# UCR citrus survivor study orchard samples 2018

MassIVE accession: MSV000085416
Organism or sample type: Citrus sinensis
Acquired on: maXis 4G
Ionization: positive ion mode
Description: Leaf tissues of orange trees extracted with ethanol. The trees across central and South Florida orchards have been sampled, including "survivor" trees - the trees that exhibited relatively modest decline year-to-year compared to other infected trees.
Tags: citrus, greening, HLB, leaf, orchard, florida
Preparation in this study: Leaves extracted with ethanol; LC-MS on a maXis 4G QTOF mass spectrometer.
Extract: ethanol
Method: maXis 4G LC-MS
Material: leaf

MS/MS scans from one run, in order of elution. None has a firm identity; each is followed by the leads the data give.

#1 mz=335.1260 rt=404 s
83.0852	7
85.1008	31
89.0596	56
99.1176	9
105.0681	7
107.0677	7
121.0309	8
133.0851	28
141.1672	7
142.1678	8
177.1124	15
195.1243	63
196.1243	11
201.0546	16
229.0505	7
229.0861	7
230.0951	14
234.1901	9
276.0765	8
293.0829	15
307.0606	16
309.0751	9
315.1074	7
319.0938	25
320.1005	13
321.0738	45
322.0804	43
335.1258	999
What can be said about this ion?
Ion formula probably C19H20NaO4+. This ion alone may not settle the call.

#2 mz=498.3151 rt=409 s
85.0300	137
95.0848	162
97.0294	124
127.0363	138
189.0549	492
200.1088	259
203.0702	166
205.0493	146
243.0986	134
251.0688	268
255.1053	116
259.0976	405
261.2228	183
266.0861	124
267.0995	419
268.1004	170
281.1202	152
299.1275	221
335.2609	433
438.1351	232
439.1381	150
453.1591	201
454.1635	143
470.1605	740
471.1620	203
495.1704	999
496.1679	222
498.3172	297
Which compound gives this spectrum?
Fragments with one fitting formula: 95.0848 C7H11+. No confident formula. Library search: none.

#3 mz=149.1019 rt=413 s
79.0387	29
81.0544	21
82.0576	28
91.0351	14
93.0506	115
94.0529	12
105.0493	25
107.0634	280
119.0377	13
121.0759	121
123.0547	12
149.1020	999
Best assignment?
No confident formula. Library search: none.

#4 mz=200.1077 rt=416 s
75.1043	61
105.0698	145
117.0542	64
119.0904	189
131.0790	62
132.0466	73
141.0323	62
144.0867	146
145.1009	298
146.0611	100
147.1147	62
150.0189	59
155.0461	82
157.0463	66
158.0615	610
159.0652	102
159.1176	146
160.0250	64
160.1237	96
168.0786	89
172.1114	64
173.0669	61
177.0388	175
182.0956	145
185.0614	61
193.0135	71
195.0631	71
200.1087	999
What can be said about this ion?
Precursor loses CO to 172.1114, C3H6 to 158.0615. Fragments with one fitting formula: 172.1114 C12H14N+, 145.1009 C11H13+, 105.0698 C8H9+. No confident formula. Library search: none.

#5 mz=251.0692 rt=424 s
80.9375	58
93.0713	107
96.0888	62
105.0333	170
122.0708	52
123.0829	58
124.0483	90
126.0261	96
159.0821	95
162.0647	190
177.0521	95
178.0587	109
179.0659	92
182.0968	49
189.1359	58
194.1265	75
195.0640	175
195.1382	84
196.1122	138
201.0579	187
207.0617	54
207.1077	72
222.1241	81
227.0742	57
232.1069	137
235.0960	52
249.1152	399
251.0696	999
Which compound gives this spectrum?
Fragments with one fitting formula: 122.0708 C6H8N3+. No confident formula. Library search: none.

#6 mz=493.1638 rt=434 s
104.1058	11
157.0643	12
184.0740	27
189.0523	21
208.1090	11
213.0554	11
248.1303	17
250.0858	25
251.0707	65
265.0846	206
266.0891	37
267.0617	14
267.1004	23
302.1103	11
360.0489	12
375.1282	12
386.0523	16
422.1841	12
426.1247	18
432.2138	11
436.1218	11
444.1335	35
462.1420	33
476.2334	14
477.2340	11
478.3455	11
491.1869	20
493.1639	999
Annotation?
Ion formula probably C29H26NaO6+. This scan alone may not settle the call.
Fragment ions: m/z 157.0643 C11H9O+ | m/z 184.0740 C9H12O4+• | m/z 189.0523 C9H10NaO3+ | m/z 213.0554 C13H9O3+ | m/z 251.0707 C16H11O3+ | m/z 267.0617 C14H12NaO4+ | m/z 462.1420 C28H23NaO5+• | m/z 493.1639 precursor

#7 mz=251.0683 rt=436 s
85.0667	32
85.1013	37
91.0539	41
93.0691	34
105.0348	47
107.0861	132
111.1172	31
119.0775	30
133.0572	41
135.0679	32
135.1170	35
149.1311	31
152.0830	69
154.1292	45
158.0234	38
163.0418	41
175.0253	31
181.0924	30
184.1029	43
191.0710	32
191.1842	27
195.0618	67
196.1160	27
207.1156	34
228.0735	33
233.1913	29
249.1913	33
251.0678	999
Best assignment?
Fragments with one fitting formula: 111.1172 C8H15+, 107.0861 C8H11+, 93.0691 C7H9+, 91.0539 C7H7+, 85.1013 C6H13+. No confident formula. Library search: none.

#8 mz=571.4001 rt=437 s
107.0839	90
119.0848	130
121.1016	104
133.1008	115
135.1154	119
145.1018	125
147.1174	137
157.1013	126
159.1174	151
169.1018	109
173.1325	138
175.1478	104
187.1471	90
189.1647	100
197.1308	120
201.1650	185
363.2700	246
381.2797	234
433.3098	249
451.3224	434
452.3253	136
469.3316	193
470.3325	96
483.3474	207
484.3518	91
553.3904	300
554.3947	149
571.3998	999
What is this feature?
Ion formula probably C35H55O6+. This scan alone may not settle the call.
Structure candidates for C35H54O6 [M+H]+, most likely first: CCC(C)C(=O)OC1CC(C)(C)CC2C3=CCC4C56CCC(O)(OC5)C(C)(C)C6CCC4(C)C3(C)CCC12C(=O)O 0.11 | none of these 0.89
Fragment ions: m/z 119.0848 C9H11+ | m/z 121.1016 C9H13+ | m/z 133.1008 C10H13+ | m/z 145.1018 C11H13+ | m/z 147.1174 C11H15+ | m/z 157.1013 C12H13+ | m/z 159.1174 C12H15+ | m/z 169.1018 C13H13+ | m/z 173.1325 C13H17+ | m/z 175.1478 C13H19+ | m/z 187.1471 C14H19+ | m/z 189.1647 C14H21+ | m/z 363.2700 C26H35O+ | m/z 381.2797 C26H37O2+ | m/z 451.3224 C30H43O3+ | m/z 469.3316 C30H45O4+ | m/z 483.3474 C31H47O4+ (C4H8O2 lost) | m/z 553.3904 C35H53O5+ (H2O lost) | m/z 571.3998 precursor

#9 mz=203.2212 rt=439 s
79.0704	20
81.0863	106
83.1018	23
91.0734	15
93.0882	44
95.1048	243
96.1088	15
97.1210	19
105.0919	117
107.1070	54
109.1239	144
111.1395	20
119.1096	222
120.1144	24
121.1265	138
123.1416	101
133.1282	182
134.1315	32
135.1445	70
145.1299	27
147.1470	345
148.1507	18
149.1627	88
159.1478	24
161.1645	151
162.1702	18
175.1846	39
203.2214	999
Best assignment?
No confident formula. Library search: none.

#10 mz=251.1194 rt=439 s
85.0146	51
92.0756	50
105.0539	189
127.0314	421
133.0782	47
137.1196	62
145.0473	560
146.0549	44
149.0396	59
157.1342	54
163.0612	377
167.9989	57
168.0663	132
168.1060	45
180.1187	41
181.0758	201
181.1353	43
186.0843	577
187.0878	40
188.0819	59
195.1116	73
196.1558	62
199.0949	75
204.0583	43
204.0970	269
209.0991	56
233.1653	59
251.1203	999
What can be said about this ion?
Fragments with one fitting formula: 157.1342 C8H17N2O+. No confident formula. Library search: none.

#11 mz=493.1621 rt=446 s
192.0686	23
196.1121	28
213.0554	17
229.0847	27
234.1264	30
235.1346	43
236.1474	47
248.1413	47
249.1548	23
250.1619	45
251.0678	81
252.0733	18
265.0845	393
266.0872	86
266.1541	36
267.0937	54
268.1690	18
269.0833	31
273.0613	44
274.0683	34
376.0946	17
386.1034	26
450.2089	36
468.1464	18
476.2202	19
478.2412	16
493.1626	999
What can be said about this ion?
C29H26NaO6+; most likely C29H26O6 as [M+Na]+. No structure assigned. This scan alone may not settle the call.
Fragment ions: m/z 213.0554 C13H9O3+ | m/z 248.1413 C15H20O3+• | m/z 251.0678 C14H12NaO3+ | m/z 493.1626 precursor

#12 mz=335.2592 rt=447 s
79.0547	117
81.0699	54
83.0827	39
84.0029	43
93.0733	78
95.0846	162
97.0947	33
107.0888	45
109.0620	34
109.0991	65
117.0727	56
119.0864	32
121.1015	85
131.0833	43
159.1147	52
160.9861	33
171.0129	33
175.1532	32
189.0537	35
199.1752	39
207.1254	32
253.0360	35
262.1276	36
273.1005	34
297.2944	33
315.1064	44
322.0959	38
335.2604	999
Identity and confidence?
Fragments with one fitting formula: 121.1015 C9H13+, 95.0846 C7H11+, 81.0699 C6H9+, 79.0547 C6H7+. Candidate ion formulas, none certain: C21H35O3+ (score 0.15, explains 27%). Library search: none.

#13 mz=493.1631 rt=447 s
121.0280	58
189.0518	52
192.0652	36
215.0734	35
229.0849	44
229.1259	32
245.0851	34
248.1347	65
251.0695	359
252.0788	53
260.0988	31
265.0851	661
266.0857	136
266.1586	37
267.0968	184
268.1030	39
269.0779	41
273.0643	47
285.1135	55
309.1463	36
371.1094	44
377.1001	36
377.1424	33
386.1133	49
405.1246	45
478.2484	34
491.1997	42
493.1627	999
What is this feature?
C29H26NaO6+; most likely C29H26O6 as [M+Na]+. No structure assigned. This scan alone may not settle the call.
Fragment ions: m/z 121.0280 C7H5O2+ | m/z 189.0518 C9H10NaO3+ | m/z 229.0849 C14H13O3+ | m/z 251.0695 C16H11O3+ | m/z 265.0851 C17H13O3+ | m/z 269.0779 C14H14NaO4+ | m/z 285.1135 C17H17O4+ | m/z 493.1627 precursor

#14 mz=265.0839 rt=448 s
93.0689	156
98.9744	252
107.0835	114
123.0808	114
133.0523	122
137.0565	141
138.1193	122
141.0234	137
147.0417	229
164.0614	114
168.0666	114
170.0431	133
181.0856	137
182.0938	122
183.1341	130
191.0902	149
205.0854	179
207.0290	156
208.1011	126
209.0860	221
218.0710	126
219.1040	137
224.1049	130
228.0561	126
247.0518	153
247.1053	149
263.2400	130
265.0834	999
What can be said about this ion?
Ion formula probably C15H14NaO3+.

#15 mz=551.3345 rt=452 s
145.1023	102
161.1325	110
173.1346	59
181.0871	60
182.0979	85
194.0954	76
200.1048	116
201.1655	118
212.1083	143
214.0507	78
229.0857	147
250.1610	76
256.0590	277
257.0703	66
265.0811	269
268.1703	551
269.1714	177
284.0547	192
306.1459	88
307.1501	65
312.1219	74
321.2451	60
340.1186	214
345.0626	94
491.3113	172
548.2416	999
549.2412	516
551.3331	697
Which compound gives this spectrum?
Ion formula probably C32H48NaO6+. This scan alone may not settle the call. Some main peaks are unassigned, so the spectrum may be mixed.

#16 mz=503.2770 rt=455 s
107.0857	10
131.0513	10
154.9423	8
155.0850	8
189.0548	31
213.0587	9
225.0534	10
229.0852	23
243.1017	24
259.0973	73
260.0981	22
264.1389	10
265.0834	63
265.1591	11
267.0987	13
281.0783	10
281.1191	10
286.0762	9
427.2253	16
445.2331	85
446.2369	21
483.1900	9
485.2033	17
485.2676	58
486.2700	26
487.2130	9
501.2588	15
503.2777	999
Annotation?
Precursor loses H2O to 485.2676. Fragments with one fitting formula: 155.0850 C12H11+, 107.0857 C8H11+. No confident formula. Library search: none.

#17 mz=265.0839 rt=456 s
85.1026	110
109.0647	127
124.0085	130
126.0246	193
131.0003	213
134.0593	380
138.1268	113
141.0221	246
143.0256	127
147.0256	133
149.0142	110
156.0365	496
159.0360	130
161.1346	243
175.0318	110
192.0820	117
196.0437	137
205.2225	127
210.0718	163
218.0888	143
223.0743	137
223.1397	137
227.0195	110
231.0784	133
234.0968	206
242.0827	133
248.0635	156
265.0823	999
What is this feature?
Composition C15H14NaO3+; not identified further. This ion alone may not settle the call. Some main peaks are unassigned, so the spectrum may be mixed.

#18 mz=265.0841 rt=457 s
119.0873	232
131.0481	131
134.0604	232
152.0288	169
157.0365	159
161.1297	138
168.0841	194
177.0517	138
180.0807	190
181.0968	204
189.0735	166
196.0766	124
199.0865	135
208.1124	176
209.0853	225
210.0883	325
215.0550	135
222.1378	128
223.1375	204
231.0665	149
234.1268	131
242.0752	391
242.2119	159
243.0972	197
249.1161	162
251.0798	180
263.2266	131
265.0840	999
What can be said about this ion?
Composition C15H14NaO3+; not identified further. This ion alone may not settle the call. Some main peaks are unassigned, so the spectrum may be mixed.

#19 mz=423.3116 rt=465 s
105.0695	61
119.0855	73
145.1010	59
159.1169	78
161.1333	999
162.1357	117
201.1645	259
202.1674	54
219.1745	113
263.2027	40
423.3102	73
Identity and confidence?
Ion formula probably C25H43O5+.
Fragment ions: m/z 105.0695 C8H9+ | m/z 119.0855 C9H11+ | m/z 145.1010 C11H13+ | m/z 159.1169 C12H15+ | m/z 161.1333 C12H17+ | m/z 201.1645 C15H21+ | m/z 219.1745 C15H23O+ | m/z 423.3102 precursor
